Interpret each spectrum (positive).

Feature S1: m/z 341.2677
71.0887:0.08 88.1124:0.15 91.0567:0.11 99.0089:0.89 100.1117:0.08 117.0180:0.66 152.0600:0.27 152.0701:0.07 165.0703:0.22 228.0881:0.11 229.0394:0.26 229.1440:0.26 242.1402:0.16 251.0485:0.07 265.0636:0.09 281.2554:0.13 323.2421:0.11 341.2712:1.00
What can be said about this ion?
C20H37O4+; most likely C20H36O4 as [M+H]+. No structure assigned. Elutes at 3.4 min.

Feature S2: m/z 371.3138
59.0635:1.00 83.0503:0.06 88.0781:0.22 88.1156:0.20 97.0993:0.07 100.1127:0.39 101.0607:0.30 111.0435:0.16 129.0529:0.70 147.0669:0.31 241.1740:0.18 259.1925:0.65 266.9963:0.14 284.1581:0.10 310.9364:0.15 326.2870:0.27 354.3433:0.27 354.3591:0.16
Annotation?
Low-mass fragments fit 101.0607 C5H9O2+, 100.1127 C6H14N+, 83.0503 C5H7O+. Elutes at 3.4 min.

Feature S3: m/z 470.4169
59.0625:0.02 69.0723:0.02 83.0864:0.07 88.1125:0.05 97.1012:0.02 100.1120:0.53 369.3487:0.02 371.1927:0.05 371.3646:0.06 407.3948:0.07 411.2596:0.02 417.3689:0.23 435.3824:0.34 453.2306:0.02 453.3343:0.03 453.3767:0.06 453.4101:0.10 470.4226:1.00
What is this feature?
Ion formula C28H56NO4+; adduct and structure open. This scan alone may not settle the call. Elutes at 3.5 min.
Annotated peaks: 83.0864 C6H11+ | 97.1012 C7H13+ | 371.3646 C27H47+ (loss of CH9NO4) | 435.3824 C28H51O3+ (loss of H2O + NH3) | 470.4226 precursor

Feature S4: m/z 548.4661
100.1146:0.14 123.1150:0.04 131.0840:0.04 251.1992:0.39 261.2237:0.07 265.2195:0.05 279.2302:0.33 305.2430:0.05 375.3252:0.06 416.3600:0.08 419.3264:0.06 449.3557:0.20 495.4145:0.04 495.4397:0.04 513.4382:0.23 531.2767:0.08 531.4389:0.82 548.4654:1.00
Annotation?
Best ion formula, uncertain: C34H62NO4+. Elutes at 3.5 min.
Annotated peaks: 251.1992 C16H27O2+ | 279.2302 C18H31O2+ | 375.3252 C25H43O2+ (loss of C9H19NO2) | 495.4397 C31H59O4+ (loss of C3H3N) | 531.4389 C34H59O4+ (loss of NH3) | 548.4654 precursor

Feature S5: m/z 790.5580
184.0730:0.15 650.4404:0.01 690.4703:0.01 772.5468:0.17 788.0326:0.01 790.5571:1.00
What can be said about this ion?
Best ion formula, uncertain: C42H81NO10P+. Likely class: Glycerophospholipids. Elutes at 3.5 min.
Annotated peaks: 184.0730 C5H15NO4P+ | 650.4404 C33H65NO9P+ (loss of C9H16O) | 690.4703 C36H69NO9P+ (loss of C6H12O) | 772.5468 C42H79NO9P+ (loss of H2O) | 790.5571 precursor

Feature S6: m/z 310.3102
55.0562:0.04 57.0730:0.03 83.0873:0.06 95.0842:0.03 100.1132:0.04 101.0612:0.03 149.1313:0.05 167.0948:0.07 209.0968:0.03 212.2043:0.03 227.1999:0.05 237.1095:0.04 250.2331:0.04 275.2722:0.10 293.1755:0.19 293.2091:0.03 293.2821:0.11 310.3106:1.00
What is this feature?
Best ion formula, uncertain: C20H40NO+. Elutes at 3.6 min.

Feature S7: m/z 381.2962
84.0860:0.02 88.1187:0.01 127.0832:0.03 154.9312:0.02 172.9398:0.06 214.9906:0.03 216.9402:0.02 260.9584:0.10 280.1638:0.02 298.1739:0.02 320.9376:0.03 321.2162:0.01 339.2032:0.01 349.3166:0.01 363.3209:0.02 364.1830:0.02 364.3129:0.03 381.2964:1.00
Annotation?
Ion formula C21H42NaO4+; adduct and structure open. Another ion of the same compound would help confirm this. Elutes at 3.7 min.

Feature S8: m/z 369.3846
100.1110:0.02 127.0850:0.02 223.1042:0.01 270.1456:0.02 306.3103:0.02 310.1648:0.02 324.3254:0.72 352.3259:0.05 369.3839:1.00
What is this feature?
Likely Stearamidopropyl dimethylamine, CCCCCCCCCCCCCCCCCC(=O)NCCCN(C)C or a close isomer (C23H48N2O, [M+H]+). Likely class: Fatty Acyls. This scan alone may not settle the call. Elutes at 3.7 min.
Ranked candidates for C23H48N2O [M+H]+: Stearamidopropyl dimethylamine, CCCCCCCCCCCCCCCCCC(=O)NCCCN(C)C: 0.77 | other: 0.23
Annotated peaks: 324.3254 C21H42NO+ (loss of C2H7N) | 369.3839 precursor

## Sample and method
Run details: run type: pooled QC; method: reversed-phase LC-MS, positive mode, QTOF
Title: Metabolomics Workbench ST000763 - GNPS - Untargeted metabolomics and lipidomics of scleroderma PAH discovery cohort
